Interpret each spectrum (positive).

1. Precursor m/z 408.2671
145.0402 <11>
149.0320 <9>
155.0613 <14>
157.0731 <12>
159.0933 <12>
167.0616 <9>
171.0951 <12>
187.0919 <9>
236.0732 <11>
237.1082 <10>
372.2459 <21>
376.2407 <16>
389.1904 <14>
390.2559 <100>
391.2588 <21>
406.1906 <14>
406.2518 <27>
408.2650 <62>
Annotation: Mass differences fit H2O to 390.2559, CH4O to 376.2407, 2 H2O to 372.2459. Formula candidates: C23H39NO3P+ (44% of fragment height). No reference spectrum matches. Eluted at 0.3 min.

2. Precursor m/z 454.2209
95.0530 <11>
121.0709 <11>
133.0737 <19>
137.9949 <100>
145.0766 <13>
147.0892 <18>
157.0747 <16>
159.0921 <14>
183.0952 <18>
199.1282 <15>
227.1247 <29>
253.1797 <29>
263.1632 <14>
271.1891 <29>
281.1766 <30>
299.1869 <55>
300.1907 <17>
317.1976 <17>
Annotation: Low-mass fragments fit 145.0766 C9H9N2+. Formula: undetermined. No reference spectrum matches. Eluted at 0.4 min.

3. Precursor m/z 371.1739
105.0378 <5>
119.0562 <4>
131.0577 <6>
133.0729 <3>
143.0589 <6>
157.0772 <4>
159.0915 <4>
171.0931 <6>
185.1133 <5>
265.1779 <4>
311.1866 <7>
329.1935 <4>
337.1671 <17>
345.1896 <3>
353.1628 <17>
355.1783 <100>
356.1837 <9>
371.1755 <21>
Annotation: Mass differences fit H2O to 353.1628. Formula candidates: C17H28N2O5P+ (60% of fragment height); C18H28ClN2O4+ (56% of fragment height). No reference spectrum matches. Eluted at 0.6 min.

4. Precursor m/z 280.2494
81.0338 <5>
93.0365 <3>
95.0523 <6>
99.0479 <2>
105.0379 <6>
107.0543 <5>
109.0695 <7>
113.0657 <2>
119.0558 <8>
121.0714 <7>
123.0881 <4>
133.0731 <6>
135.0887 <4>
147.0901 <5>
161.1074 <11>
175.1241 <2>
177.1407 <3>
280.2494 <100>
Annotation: Formula: undetermined. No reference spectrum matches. Eluted at 0.7 min.

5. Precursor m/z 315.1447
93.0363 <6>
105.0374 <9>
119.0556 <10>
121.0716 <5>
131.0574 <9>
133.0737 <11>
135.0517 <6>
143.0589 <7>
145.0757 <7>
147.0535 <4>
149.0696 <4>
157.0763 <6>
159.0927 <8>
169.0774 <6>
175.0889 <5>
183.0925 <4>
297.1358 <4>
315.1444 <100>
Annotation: Low-mass fragments fit 157.0763 C10H9N2+, 145.0757 C9H9N2+. Formula: undetermined. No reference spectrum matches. Eluted at 1.0 min.

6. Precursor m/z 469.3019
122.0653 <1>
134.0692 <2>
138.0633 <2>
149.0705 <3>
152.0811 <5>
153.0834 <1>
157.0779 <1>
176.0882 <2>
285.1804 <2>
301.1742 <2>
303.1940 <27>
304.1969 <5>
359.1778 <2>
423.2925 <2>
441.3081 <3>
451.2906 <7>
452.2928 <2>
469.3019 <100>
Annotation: Mass differences fit H2O to 451.2906. Low-mass fragments fit 149.0705 C8H9N2O+. Formula: undetermined. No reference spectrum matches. Eluted at 2.0 min.

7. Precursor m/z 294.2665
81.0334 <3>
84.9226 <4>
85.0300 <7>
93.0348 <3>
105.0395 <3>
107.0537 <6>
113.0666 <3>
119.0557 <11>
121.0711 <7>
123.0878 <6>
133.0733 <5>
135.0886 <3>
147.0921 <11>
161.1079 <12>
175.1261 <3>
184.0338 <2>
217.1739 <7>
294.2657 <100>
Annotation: Low-mass fragments fit 81.0334 C5H5O+. Formula: undetermined. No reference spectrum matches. Eluted at 2.2 min.

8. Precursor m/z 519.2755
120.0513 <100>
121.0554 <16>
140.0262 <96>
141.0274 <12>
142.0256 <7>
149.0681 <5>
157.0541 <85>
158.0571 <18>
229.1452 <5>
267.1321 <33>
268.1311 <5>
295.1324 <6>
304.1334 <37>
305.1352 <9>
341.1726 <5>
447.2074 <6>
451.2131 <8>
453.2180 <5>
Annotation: Formula: undetermined. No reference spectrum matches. Eluted at 3.1 min.

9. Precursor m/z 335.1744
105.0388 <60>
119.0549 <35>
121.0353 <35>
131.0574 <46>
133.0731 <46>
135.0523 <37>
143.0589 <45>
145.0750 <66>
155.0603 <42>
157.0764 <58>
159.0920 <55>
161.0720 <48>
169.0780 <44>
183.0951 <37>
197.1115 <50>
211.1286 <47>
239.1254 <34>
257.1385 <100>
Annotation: Low-mass fragments fit 157.0764 C10H9N2+. Formula: undetermined. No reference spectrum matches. Eluted at 3.3 min.

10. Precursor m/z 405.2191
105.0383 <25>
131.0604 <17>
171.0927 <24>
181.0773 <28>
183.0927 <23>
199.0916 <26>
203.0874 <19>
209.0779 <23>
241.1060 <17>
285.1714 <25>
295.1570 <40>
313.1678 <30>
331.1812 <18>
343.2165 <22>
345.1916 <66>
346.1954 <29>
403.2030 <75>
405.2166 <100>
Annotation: Low-mass fragments fit 131.0604 C8H7N2+. Formula: undetermined. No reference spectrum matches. Eluted at 3.4 min.

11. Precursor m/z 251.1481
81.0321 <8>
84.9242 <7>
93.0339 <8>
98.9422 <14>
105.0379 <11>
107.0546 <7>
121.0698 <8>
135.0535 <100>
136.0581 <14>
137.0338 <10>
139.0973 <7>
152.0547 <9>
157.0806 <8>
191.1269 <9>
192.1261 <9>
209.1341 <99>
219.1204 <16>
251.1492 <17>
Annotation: Mass differences fit CH4O to 219.1204. Low-mass fragments fit 139.0973 C6H11N4+, 93.0339 C6H5O+. Formula: undetermined. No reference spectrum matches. Eluted at 3.4 min.

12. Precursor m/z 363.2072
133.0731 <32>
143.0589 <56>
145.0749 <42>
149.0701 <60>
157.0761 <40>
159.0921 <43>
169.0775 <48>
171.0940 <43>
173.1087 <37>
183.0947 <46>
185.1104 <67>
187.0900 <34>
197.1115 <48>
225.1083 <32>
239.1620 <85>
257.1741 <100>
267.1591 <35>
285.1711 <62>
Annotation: Low-mass fragments fit 157.0761 C10H9N2+. Formula: undetermined. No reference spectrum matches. Eluted at 4.2 min.

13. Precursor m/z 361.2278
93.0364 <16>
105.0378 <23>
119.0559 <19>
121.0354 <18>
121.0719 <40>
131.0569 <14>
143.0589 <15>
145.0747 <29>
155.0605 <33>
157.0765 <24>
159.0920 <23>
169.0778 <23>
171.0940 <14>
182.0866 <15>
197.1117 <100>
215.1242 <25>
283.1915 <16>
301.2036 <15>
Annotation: Low-mass fragments fit 157.0765 C10H9N2+. Formula: undetermined. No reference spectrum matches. Eluted at 4.3 min.

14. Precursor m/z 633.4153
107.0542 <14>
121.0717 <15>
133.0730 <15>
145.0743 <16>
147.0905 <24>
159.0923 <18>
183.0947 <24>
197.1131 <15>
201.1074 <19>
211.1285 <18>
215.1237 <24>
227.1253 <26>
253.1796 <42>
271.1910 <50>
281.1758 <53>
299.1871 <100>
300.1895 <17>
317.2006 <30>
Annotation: The ion is C40H57O6+. This ion alone may not settle the call. Some main peaks are unassigned, so the spectrum may be mixed. Eluted at 4.5 min.

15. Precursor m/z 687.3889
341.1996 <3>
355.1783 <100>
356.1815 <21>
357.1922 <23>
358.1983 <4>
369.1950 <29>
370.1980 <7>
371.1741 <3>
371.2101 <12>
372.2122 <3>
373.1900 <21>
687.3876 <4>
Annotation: Formula candidates: C34H59N2O10S+ (100% of fragment height). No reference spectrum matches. Eluted at 4.8 min.

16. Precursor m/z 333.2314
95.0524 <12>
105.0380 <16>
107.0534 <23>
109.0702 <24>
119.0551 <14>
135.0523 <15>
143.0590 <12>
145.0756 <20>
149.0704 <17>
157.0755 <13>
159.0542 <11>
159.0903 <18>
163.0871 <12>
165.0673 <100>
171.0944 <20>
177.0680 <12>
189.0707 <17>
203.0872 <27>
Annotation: Low-mass fragments fit 157.0755 C10H9N2+, 145.0756 C9H9N2+. Formula: undetermined. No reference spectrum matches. Eluted at 4.9 min.

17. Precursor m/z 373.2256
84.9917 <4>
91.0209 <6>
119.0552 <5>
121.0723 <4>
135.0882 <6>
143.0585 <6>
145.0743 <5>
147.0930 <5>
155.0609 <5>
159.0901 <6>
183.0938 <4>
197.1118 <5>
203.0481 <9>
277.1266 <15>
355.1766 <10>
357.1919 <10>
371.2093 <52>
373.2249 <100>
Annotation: Low-mass fragments fit 155.0609 C10H7N2+. Formula: undetermined. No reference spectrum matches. Eluted at 5.1 min.

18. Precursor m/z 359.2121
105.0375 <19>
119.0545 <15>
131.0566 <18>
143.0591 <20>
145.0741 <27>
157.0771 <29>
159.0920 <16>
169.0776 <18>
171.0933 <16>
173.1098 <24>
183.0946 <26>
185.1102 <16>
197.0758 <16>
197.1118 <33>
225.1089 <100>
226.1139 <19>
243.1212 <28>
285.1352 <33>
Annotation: Formula: undetermined. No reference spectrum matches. Eluted at 6.2 min.

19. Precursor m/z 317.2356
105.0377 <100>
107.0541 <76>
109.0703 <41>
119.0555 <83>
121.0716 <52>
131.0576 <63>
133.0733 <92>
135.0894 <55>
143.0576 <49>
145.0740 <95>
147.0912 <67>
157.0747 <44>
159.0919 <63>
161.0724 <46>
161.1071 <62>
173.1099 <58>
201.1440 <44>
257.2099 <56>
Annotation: Formula: undetermined. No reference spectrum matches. Eluted at 6.3 min.

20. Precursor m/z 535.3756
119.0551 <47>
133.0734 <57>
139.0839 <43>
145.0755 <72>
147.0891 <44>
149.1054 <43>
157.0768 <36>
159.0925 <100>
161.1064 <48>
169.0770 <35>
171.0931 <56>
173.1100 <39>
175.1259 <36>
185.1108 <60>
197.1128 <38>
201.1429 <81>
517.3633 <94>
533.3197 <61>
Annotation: Mass differences fit H2O to 517.3633. Low-mass fragments fit 145.0755 C9H9N2+. Formula: undetermined. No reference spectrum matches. Eluted at 7.1 min.

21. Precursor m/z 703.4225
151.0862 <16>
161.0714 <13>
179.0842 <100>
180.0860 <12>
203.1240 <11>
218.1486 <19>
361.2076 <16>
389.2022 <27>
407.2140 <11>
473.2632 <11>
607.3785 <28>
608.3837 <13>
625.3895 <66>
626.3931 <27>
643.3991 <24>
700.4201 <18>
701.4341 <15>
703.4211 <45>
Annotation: Mass differences fit C2H4O2 to 643.3991. Low-mass fragments fit 151.0862 C8H11N2O+. Formula candidates: C36H59N6O6S+ (83% of fragment height). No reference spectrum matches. Eluted at 7.3 min.

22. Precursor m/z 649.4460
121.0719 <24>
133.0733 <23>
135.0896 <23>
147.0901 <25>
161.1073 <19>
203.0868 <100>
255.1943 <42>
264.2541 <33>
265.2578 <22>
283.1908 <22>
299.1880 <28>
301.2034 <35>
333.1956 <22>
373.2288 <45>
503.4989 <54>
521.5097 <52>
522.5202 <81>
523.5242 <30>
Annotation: Low-mass fragments fit 161.1073 C10H13N2+. Formula: undetermined. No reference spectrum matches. Eluted at 7.8 min.

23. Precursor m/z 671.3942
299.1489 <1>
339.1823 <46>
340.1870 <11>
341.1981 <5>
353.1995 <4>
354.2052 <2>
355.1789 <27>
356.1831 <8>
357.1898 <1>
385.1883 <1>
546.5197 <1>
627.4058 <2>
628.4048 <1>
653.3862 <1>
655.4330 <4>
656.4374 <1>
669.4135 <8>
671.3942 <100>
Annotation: Formula candidates: C34H59N2O9S+ (75% of fragment height). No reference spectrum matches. Eluted at 7.8 min.

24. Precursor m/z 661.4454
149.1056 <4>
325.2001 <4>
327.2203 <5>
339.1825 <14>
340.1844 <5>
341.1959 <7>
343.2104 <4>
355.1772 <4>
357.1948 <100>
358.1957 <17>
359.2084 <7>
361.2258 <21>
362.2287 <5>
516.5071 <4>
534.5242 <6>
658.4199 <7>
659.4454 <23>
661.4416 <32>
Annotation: Formula candidates: C37H61N2O8+ (71% of fragment height). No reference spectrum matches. Eluted at 8.4 min.

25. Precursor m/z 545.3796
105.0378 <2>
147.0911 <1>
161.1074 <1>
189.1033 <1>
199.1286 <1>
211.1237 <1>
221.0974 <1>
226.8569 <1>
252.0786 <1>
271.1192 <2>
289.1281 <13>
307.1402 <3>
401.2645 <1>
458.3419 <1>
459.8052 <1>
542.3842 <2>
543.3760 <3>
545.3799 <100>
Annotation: Low-mass fragments fit 161.1074 C10H13N2+. Formula: undetermined. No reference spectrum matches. Eluted at 9.2 min.

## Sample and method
Species: Sarcophyton glaucum
Acquired on: maXis
Study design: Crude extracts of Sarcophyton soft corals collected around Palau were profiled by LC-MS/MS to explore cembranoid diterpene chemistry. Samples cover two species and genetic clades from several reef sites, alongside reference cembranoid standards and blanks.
Extract: dichloromethane-methanol (1:1)
Material: soft coral crude extract
Strain: S. glaucum clade F
Setting: Wonder Channel
Latitude and longitude as deposited: 7.18 N, 134.36 E
Method: C18 reverse phase, ESI positive, maXis
Project: Sarcophyton coral samples from Palau
